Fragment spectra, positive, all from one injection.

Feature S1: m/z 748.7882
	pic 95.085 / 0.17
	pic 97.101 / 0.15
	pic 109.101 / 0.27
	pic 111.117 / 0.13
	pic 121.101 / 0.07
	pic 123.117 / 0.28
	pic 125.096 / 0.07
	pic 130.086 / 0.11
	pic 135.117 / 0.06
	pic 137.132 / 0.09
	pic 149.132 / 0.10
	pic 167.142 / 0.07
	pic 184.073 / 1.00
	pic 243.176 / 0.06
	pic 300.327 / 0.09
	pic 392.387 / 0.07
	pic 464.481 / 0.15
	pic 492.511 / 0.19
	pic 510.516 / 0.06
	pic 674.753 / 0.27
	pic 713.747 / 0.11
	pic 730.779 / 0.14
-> Low-mass fragments fit 149.132 C11H17+, 137.132 C10H17+, 135.117 C10H15+, 130.086 C6H12NO2+, 125.096 C8H13O+, 123.117 C9H15+, 121.101 C9H13+, 111.117 C8H15+, 109.101 C8H13+, 97.101 C7H13+, 95.085 C7H11+. No confident formula. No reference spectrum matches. RT 71.3 min.

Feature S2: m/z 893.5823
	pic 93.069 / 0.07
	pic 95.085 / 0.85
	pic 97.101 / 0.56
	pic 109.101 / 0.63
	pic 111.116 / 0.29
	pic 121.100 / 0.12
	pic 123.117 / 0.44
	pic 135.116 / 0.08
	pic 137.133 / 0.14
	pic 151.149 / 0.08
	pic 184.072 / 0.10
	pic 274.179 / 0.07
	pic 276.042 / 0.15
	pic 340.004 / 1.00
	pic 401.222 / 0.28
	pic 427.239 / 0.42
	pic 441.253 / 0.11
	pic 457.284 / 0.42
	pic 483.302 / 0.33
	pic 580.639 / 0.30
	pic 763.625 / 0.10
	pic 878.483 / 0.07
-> Low-mass fragments fit 151.149 C11H19+, 137.133 C10H17+, 135.116 C10H15+, 123.117 C9H15+, 121.100 C9H13+, 111.116 C8H15+, 109.101 C8H13+, 97.101 C7H13+, 95.085 C7H11+, 93.069 C7H9+. No confident formula. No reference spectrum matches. RT 71.4 min.

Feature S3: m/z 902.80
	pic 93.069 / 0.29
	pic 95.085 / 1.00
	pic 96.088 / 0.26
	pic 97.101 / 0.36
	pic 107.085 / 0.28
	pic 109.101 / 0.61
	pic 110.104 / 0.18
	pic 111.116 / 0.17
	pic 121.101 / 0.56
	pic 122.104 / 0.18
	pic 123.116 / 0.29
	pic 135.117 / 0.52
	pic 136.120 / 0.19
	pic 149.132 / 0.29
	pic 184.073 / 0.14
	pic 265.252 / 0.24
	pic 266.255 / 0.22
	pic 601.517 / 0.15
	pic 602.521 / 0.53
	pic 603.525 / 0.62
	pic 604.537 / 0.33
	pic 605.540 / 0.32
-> Low-mass fragments fit 149.132 C11H17+, 135.117 C10H15+, 123.116 C9H15+, 121.101 C9H13+, 111.116 C8H15+, 109.101 C8H13+, 107.085 C8H11+, 97.101 C7H13+, 95.085 C7H11+, 93.069 C7H9+. No confident formula. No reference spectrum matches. RT 71.5 min.

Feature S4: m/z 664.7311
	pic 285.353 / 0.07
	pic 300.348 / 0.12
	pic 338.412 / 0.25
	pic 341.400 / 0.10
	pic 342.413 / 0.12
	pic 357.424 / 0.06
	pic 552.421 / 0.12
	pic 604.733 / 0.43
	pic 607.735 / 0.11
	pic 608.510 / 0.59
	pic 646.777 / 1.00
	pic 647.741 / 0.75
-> Likely inorganic or metal-containing ion. Confidence 0.65. RT 71.5 min.

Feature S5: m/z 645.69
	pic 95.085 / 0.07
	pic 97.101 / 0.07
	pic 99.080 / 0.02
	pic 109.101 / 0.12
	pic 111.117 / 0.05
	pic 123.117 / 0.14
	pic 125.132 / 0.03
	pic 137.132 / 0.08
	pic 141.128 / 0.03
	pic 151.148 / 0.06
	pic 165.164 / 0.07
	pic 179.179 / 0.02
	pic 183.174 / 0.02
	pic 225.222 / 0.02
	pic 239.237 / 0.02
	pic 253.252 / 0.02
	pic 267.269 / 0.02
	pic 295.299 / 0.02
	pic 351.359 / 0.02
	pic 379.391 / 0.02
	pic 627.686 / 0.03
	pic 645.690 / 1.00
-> Low-mass fragments fit 165.164 C12H21+, 151.148 C11H19+, 141.128 C9H17O+, 137.132 C10H17+, 125.132 C9H17+, 123.117 C9H15+, 111.117 C8H15+, 109.101 C8H13+, 97.101 C7H13+, 95.085 C7H11+. No confident formula. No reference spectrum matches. RT 71.8 min.

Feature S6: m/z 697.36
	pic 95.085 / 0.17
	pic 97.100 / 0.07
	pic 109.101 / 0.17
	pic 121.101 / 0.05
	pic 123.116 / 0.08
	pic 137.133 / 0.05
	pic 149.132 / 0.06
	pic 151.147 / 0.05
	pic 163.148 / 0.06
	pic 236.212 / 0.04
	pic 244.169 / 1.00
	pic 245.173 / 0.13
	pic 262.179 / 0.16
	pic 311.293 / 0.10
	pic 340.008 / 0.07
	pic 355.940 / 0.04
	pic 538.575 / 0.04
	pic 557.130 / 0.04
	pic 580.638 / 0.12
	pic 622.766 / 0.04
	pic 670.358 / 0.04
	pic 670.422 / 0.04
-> Low-mass fragments fit 163.148 C12H19+, 151.147 C11H19+, 149.132 C11H17+, 123.116 C9H15+, 121.101 C9H13+, 109.101 C8H13+, 97.100 C7H13+, 95.085 C7H11+. No confident formula. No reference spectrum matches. RT 72.0 min.

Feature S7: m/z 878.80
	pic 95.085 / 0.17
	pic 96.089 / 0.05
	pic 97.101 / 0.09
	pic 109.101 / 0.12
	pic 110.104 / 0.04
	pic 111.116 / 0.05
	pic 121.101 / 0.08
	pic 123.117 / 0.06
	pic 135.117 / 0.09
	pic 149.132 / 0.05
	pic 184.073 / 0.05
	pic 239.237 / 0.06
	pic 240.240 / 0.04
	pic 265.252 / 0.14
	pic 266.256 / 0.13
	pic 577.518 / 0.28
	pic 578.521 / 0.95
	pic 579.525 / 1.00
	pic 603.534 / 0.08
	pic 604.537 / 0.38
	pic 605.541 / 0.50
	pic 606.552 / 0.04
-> Low-mass fragments fit 135.117 C10H15+, 123.117 C9H15+, 121.101 C9H13+, 109.101 C8H13+, 97.101 C7H13+, 95.085 C7H11+. No confident formula. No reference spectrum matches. RT 72.0 min.

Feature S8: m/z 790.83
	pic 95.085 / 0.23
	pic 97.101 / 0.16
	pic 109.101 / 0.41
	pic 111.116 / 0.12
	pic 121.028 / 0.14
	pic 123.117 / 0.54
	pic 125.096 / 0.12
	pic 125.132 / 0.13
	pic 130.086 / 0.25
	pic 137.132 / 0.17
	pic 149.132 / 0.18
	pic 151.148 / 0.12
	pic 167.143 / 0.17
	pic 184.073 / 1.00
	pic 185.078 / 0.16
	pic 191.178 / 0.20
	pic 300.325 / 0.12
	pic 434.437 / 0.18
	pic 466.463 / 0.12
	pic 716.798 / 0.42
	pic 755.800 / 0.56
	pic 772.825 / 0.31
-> Low-mass fragments fit 167.143 C11H19O+, 151.148 C11H19+, 149.132 C11H17+, 137.132 C10H17+, 130.086 C6H12NO2+, 125.132 C9H17+, 125.096 C8H13O+, 123.117 C9H15+, 111.116 C8H15+, 109.101 C8H13+, 97.101 C7H13+, 95.085 C7H11+. No confident formula. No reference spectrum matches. RT 72.2 min.

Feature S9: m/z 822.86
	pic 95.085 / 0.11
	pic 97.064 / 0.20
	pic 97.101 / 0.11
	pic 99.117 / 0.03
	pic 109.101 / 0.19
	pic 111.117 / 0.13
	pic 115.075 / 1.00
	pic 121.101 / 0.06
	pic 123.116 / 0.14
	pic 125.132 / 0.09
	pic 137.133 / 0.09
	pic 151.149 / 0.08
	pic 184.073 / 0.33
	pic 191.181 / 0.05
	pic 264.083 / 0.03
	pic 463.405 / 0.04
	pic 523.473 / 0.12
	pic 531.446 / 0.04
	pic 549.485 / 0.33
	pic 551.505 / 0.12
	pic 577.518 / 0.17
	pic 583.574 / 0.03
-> Low-mass fragments fit 151.149 C11H19+, 137.133 C10H17+, 125.132 C9H17+, 123.116 C9H15+, 121.101 C9H13+, 115.075 C6H11O2+, 111.117 C8H15+, 109.101 C8H13+, 97.101 C7H13+, 95.085 C7H11+. No confident formula. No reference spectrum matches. RT 72.2 min.

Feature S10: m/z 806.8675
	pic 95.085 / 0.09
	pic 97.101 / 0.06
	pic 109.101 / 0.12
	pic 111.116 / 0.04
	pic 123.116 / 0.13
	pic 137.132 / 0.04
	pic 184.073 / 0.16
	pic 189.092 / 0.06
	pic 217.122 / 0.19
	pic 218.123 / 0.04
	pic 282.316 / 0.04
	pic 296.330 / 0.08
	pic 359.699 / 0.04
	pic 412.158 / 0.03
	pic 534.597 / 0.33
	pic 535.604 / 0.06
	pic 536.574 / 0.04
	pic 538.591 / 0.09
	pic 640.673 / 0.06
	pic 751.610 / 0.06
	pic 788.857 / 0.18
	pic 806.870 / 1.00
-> Low-mass fragments fit 137.132 C10H17+, 123.116 C9H15+, 111.116 C8H15+, 109.101 C8H13+, 97.101 C7H13+, 95.085 C7H11+. No confident formula. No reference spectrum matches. RT 72.4 min.

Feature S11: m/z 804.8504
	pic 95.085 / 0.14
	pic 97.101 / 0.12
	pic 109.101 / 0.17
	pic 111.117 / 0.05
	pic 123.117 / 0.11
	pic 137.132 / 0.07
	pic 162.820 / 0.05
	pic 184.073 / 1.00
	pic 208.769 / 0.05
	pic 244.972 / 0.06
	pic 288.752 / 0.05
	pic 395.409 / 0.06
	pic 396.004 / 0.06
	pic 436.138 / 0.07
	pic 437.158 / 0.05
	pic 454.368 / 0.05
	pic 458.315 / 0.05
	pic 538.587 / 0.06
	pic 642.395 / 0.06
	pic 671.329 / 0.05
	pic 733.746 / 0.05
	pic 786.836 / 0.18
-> Low-mass fragments fit 137.132 C10H17+, 123.117 C9H15+, 111.117 C8H15+, 109.101 C8H13+, 97.101 C7H13+, 95.085 C7H11+. No confident formula. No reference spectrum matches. RT 72.5 min.

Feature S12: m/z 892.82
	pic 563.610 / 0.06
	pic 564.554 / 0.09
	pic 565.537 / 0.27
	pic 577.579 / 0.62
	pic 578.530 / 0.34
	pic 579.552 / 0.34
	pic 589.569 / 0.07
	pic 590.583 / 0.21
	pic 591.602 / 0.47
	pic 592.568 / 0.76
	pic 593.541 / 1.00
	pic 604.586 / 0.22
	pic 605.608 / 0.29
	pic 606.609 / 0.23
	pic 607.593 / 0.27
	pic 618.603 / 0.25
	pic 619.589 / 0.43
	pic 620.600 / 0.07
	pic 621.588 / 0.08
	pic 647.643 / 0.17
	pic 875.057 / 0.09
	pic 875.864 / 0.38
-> Ion formula probably C56H108NO6+. What was isolated is the M+2 isotope of that ion. RT 72.5 min.

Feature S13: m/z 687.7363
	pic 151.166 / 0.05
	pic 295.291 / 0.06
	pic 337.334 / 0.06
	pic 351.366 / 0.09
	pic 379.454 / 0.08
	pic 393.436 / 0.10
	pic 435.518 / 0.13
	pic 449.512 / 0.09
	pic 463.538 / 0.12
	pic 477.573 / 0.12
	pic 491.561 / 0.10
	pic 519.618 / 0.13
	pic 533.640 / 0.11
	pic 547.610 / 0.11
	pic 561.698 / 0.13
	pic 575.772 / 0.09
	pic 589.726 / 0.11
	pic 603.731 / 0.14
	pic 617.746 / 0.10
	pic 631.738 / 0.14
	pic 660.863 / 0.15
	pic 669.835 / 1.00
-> Likely inorganic or metal-containing ion. Confidence 0.65. RT 72.6 min.

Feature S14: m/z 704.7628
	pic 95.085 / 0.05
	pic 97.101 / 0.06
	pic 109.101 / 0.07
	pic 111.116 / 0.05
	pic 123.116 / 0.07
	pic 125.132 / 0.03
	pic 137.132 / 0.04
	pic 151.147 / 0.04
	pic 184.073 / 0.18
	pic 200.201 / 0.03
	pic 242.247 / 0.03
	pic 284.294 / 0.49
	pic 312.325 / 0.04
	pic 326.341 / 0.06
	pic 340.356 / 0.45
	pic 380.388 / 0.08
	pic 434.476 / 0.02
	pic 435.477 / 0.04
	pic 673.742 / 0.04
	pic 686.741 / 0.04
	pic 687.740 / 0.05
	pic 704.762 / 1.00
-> Low-mass fragments fit 137.132 C10H17+, 125.132 C9H17+, 123.116 C9H15+, 111.116 C8H15+, 109.101 C8H13+, 97.101 C7H13+, 95.085 C7H11+. No confident formula. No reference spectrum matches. RT 72.6 min.

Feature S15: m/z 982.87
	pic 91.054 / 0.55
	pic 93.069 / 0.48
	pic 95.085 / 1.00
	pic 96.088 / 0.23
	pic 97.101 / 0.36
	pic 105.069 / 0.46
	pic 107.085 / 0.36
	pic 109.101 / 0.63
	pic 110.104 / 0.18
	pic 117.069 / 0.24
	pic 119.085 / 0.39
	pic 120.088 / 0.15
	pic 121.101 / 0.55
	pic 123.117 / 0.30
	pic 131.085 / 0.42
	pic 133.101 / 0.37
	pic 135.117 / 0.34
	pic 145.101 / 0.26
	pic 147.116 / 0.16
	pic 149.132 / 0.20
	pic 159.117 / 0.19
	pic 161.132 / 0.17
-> Ion formula probably C63H114NO6+. RT 72.7 min.

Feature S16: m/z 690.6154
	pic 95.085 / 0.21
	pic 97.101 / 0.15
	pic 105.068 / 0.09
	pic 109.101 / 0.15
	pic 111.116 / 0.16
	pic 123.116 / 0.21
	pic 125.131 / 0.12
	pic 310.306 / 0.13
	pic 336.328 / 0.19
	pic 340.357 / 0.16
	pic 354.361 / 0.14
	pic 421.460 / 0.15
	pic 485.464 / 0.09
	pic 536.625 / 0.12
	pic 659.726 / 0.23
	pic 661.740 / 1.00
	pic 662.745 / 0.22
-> Low-mass fragments fit 125.131 C9H17+, 123.116 C9H15+, 111.116 C8H15+, 109.101 C8H13+, 97.101 C7H13+, 95.085 C7H11+. No confident formula. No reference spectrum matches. RT 72.7 min.

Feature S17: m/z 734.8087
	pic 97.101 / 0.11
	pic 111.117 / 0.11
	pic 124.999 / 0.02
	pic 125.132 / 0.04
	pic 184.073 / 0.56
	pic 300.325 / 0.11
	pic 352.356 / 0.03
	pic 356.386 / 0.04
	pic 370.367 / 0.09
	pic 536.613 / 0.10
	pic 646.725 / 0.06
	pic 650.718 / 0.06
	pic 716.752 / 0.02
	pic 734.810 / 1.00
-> Low-mass fragments fit 125.132 C9H17+, 111.117 C8H15+, 97.101 C7H13+. No confident formula. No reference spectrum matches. RT 72.8 min.

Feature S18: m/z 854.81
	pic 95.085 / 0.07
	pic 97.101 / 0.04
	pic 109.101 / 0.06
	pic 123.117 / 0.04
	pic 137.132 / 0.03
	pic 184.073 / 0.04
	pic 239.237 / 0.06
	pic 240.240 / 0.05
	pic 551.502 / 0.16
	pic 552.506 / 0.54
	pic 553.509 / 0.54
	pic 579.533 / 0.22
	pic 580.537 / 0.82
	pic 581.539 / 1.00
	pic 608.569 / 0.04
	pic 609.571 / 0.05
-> Low-mass fragments fit 109.101 C8H13+, 95.085 C7H11+. No confident formula. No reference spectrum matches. RT 72.8 min.

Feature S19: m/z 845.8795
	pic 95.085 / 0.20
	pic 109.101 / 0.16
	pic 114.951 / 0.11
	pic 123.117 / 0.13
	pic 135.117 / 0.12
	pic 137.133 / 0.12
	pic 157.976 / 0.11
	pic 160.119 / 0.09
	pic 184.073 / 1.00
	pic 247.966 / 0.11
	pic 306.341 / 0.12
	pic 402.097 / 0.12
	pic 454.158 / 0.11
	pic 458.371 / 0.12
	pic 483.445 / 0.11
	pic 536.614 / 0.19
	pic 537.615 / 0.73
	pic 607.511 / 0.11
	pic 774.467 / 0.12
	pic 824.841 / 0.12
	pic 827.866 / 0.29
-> Low-mass fragments fit 135.117 C10H15+, 123.117 C9H15+, 109.101 C8H13+, 95.085 C7H11+. No confident formula. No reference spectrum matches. RT 72.8 min.

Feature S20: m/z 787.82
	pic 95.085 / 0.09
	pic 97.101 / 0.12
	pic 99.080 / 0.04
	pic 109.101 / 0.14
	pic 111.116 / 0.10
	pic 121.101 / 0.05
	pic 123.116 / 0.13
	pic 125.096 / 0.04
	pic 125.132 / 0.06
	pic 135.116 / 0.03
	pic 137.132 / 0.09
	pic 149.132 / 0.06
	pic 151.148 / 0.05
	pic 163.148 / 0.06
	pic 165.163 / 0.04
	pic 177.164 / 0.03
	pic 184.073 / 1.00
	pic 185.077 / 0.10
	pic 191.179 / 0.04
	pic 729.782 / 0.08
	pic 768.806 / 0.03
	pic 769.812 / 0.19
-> Low-mass fragments fit 163.148 C12H19+, 151.148 C11H19+, 149.132 C11H17+, 137.132 C10H17+, 125.132 C9H17+, 123.116 C9H15+, 111.116 C8H15+, 109.101 C8H13+, 97.101 C7H13+, 95.085 C7H11+. No confident formula. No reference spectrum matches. RT 72.9 min.

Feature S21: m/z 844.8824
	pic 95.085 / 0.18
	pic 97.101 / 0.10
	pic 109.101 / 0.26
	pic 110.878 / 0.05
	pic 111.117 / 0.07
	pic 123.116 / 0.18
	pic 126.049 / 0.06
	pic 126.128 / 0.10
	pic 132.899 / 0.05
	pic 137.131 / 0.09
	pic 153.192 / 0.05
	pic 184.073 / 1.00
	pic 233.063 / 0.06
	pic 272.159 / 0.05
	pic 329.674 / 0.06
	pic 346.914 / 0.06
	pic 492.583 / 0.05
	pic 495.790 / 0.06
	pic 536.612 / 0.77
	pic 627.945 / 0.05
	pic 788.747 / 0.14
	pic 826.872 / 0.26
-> Low-mass fragments fit 126.128 C8H16N+, 123.116 C9H15+, 111.117 C8H15+, 109.101 C8H13+, 97.101 C7H13+, 95.085 C7H11+. No confident formula. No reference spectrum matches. RT 72.9 min.

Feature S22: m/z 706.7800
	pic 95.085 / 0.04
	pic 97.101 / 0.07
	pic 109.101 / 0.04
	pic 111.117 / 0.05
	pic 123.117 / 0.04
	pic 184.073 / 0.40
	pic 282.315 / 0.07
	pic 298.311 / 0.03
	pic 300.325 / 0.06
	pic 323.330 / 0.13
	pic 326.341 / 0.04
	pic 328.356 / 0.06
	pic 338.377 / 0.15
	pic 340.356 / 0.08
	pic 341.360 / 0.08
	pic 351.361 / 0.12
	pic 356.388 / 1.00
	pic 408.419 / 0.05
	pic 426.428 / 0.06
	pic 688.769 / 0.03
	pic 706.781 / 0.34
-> Low-mass fragments fit 111.117 C8H15+, 97.101 C7H13+. No confident formula. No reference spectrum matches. RT 73.0 min.

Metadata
Species: Homo sapiens
MS platform: LTQ Orbitrap Velos
Preparation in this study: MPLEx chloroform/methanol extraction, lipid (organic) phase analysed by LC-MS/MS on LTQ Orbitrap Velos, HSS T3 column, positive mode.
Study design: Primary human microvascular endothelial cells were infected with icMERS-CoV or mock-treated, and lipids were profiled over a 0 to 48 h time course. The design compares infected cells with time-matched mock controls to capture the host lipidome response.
Treatment: icMERS-CoV infection
Method: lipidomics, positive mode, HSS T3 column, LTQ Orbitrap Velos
Extract: MPLEx chloroform phase (lipids)
Material: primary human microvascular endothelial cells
Time: 36 h
Project: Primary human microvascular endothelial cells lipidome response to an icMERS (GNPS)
Tags: omics, lipidomics, MERS-CoV
